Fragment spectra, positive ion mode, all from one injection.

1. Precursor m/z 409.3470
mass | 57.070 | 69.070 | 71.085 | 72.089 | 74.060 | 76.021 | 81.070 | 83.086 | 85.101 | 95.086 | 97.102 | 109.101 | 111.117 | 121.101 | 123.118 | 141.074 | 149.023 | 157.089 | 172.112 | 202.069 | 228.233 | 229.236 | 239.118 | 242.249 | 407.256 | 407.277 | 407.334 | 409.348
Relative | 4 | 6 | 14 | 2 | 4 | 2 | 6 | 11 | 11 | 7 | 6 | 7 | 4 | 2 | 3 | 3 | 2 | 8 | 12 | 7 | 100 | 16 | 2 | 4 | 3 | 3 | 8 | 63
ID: Tentative composition C24H50NaOS+. Another ion of the same compound would help confirm this. Some main peaks are unassigned, so the spectrum may be mixed. RT = 30.8 min

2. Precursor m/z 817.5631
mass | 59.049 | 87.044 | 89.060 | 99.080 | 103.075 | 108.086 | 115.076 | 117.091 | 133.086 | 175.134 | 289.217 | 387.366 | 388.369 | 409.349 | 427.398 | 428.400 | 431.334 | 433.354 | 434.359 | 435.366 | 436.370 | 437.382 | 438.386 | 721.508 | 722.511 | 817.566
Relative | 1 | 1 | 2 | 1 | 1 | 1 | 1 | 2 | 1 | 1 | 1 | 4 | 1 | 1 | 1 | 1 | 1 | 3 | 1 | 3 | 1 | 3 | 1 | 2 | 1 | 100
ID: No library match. Formula: undetermined. Low-mass fragments fit 133.086 C6H13O3+, 117.091 C6H13O2+, 115.076 C6H11O2+, 103.075 C5H11O2+, 89.060 C4H9O2+, 87.044 C4H7O2+, 59.049 C3H7O+. RT = 31.4 min

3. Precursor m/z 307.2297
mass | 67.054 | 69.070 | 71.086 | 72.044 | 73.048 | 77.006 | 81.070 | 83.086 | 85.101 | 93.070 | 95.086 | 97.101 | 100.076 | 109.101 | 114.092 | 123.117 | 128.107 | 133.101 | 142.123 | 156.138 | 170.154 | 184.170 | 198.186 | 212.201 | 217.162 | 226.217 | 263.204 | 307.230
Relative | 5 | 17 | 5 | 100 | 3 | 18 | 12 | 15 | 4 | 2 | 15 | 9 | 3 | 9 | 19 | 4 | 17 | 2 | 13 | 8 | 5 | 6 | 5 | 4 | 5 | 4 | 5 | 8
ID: Tentative composition C16H35O3S+. This scan alone may not settle the call. Some main peaks are unassigned, so the spectrum may be mixed. RT = 31.5 min

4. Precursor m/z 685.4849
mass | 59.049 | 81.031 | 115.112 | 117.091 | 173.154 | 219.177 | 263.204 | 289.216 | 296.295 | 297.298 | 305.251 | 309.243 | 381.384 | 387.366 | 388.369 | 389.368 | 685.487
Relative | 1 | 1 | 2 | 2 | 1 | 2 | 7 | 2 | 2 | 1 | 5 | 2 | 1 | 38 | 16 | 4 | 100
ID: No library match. Formula: undetermined. Low-mass fragments fit 117.091 C6H13O2+, 115.112 C7H15O+. RT = 31.2 min

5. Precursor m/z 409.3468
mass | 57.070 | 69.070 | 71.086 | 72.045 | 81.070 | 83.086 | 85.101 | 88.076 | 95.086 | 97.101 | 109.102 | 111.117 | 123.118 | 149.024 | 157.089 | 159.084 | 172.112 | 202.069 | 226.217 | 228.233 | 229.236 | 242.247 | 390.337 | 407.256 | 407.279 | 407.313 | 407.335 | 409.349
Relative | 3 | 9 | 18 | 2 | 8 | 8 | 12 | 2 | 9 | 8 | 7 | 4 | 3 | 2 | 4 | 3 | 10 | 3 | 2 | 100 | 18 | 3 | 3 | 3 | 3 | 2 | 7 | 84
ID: Tentative composition C24H50NaOS+. Another ion of the same compound would help confirm this. Some main peaks are unassigned, so the spectrum may be mixed. RT = 30.8 min

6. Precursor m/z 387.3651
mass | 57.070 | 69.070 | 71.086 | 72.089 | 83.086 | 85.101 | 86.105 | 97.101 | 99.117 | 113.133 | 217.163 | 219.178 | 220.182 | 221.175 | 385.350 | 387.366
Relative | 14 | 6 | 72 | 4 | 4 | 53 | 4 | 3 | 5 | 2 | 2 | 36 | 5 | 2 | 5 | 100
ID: Ion C24H51OS+, likely [M+H]+ of C24H50OS; structure open. Estimated probability 0.83. RT = 30.7 min.
Possible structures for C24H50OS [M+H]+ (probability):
  1-dodecylsulfinyldodecane, CCCCCCCCCCCCS(=O)CCCCCCCCCCCC 30%
  5-dodecan-5-ylsulfinyldodecane, CCCCCCCC(CCCC)S(=O)C(CCCC)CCCCCCC 6%
  something else 64%
Assigned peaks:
  57.070 C4H9+
  69.070 C5H9+
  71.086 C5H11+
  83.086 C6H11+
  85.101 C6H13+
  97.101 C7H13+
  99.117 C7H15+
  219.178 C12H27OS+
  387.366 C24H51OS+ (precursor)

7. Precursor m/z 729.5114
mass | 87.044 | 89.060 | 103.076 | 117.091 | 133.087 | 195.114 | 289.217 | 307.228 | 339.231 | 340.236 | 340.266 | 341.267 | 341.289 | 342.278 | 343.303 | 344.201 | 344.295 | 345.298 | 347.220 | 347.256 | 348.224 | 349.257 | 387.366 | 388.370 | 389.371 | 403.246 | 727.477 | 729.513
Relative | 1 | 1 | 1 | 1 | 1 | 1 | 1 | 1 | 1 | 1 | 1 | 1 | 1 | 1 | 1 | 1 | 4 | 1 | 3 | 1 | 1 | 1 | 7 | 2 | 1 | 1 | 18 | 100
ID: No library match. Formula: undetermined. Low-mass fragments fit 117.091 C6H13O2+, 89.060 C4H9O2+, 87.044 C4H7O2+. RT = 31.1 min

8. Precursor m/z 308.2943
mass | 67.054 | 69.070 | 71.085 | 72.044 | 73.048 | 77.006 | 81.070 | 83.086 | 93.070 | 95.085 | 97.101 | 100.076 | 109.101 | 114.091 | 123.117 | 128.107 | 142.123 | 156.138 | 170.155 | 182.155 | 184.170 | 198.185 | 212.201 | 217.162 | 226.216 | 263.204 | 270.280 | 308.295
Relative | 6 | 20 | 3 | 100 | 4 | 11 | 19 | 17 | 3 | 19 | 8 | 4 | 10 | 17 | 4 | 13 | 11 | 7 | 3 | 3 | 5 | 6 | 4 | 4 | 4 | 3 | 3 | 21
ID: Tentatively the lipid FA 18:2 amide of dimethylamine (C20H37NO, [M+H]+). Estimated probability 0.55. RT = 31.3 min.
Assigned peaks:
  67.054 C5H7+
  69.070 C5H9+
  72.044 C3H6NO+
  81.070 C6H9+
  83.086 C6H11+
  95.085 C7H11+
  97.101 C7H13+
  109.101 C8H13+
  114.091 C6H12NO+
  123.117 C9H15+
  128.107 C7H14NO+
  142.123 C8H16NO+
  156.138 C9H18NO+
  184.170 C11H22NO+
  198.185 C12H24NO+
  212.201 C13H26NO+ loss of C7H12
  226.216 C14H28NO+ loss of C6H10
  308.295 C20H38NO+ (precursor)

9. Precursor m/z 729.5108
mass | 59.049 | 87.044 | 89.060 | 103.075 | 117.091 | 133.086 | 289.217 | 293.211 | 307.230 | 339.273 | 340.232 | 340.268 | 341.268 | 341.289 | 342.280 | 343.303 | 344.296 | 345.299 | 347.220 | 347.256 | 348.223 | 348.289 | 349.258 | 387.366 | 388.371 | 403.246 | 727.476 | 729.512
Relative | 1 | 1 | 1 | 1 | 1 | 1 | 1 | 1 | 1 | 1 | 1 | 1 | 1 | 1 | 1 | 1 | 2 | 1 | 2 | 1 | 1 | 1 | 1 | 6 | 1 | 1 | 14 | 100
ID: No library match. Formula: undetermined. Low-mass fragments fit 117.091 C6H13O2+, 89.060 C4H9O2+, 87.044 C4H7O2+. RT = 31.1 min

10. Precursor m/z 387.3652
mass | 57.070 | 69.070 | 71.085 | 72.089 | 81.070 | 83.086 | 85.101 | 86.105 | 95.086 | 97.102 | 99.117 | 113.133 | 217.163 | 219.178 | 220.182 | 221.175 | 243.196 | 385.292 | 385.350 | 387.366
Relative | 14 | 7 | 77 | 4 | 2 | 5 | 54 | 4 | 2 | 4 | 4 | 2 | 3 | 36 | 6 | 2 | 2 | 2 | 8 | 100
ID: Ion C24H51OS+, likely [M+H]+ of C24H50OS; structure open. Estimated probability 0.83. RT = 30.7 min.
Possible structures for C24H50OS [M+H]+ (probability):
  1-dodecylsulfinyldodecane, CCCCCCCCCCCCS(=O)CCCCCCCCCCCC 30%
  5-dodecan-5-ylsulfinyldodecane, CCCCCCCC(CCCC)S(=O)C(CCCC)CCCCCCC 6%
  something else 64%
Assigned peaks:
  57.070 C4H9+
  69.070 C5H9+
  71.085 C5H11+
  83.086 C6H11+
  85.101 C6H13+
  97.102 C7H13+
  99.117 C7H15+
  219.178 C12H27OS+
  387.366 C24H51OS+ (precursor)

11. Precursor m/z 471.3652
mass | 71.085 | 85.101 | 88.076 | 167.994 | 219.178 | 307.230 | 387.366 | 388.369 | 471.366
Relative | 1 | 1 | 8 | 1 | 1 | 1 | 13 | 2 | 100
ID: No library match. Formula: undetermined. Low-mass fragments fit 88.076 C4H10NO+, 71.085 C5H11+. RT = 31.1 min

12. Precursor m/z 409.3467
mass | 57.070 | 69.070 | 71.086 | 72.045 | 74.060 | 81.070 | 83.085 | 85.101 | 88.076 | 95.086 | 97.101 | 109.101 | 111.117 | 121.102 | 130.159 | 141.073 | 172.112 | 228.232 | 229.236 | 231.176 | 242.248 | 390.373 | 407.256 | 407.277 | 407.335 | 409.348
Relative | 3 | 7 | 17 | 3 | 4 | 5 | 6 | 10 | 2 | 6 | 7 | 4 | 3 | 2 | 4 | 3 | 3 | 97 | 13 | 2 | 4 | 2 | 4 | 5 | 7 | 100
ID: Tentative composition C24H50NaOS+. Another ion of the same compound would help confirm this. RT = 30.8 min

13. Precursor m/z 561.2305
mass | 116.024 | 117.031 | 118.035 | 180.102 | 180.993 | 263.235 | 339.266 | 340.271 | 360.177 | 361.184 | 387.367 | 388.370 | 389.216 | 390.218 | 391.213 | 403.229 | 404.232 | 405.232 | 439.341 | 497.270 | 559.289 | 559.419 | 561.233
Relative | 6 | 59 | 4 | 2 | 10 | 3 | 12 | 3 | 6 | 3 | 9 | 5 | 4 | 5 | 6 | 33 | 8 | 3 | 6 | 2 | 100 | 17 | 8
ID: Ion C28H42NaO6S2+, likely [M+Na]+ of C28H42O6S2; structure open. RT = 31.0 min

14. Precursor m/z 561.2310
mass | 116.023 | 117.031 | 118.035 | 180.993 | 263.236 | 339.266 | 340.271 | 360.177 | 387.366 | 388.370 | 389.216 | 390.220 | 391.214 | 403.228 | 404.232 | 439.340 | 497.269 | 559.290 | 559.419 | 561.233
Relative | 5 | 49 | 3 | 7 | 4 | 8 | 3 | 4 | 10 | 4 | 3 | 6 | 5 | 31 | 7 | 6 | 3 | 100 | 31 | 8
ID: Ion C28H42NaO6S2+, likely [M+Na]+ of C28H42O6S2; structure open. RT = 31.0 min

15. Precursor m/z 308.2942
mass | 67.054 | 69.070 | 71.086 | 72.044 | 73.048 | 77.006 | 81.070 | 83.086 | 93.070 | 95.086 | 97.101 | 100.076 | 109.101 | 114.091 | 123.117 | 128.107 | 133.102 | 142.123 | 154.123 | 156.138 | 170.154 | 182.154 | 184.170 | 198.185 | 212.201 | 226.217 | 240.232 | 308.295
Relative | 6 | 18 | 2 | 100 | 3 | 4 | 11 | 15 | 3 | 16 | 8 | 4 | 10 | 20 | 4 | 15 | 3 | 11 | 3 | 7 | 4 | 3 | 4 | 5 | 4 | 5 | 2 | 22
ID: Tentatively the lipid FA 18:2 amide of dimethylamine (C20H37NO, [M+H]+). Estimated probability 0.60. RT = 31.3 min.
Assigned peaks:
  67.054 C5H7+
  69.070 C5H9+
  72.044 C3H6NO+
  81.070 C6H9+
  83.086 C6H11+
  95.086 C7H11+
  97.101 C7H13+
  109.101 C8H13+
  114.091 C6H12NO+
  128.107 C7H14NO+
  142.123 C8H16NO+
  156.138 C9H18NO+
  184.170 C11H22NO+
  198.185 C12H24NO+
  212.201 C13H26NO+ loss of C7H12
  226.217 C14H28NO+ loss of C6H10
  308.295 C20H38NO+ (precursor)

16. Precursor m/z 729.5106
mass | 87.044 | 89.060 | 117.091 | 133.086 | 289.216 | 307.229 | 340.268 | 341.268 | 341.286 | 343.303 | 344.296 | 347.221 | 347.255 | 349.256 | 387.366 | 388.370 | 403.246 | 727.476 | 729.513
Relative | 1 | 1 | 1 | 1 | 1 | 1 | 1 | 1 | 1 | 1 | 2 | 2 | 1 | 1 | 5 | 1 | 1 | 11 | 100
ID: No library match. Formula: undetermined. Low-mass fragments fit 133.086 C6H13O3+, 89.060 C4H9O2+, 87.044 C4H7O2+. RT = 31.1 min

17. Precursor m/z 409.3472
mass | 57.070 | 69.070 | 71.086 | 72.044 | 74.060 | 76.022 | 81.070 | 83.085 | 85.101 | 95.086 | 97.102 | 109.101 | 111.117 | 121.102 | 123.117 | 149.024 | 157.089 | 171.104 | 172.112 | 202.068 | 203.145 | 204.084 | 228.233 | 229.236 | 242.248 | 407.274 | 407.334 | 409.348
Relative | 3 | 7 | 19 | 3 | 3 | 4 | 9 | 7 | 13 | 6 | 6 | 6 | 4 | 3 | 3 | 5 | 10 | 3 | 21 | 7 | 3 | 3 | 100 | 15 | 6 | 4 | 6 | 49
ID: Tentative composition C24H50NaOS+. Another ion of the same compound would help confirm this. Some main peaks are unassigned, so the spectrum may be mixed. RT = 30.8 min

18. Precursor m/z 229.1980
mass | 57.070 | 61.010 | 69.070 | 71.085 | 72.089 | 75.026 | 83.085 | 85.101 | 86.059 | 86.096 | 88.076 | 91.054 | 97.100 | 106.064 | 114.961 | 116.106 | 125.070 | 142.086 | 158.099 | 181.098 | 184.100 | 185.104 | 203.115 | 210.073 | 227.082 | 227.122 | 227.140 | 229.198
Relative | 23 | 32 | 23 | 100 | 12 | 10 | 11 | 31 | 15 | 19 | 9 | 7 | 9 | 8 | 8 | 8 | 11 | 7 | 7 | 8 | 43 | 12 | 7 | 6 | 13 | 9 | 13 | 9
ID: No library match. Formula: undetermined. Low-mass fragments fit 85.101 C6H13+, 69.070 C5H9+, 57.070 C4H9+. RT = 31.4 min

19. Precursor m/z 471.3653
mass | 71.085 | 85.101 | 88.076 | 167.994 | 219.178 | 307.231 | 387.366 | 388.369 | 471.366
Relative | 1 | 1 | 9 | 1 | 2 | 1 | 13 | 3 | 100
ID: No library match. Formula: undetermined. Low-mass fragments fit 88.076 C4H10NO+, 71.085 C5H11+. RT = 31.0 min

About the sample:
Acquired on: maXis
Preparation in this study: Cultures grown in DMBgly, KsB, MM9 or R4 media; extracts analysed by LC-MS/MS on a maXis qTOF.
This injection: medium: KsB; run type: medium control
Project: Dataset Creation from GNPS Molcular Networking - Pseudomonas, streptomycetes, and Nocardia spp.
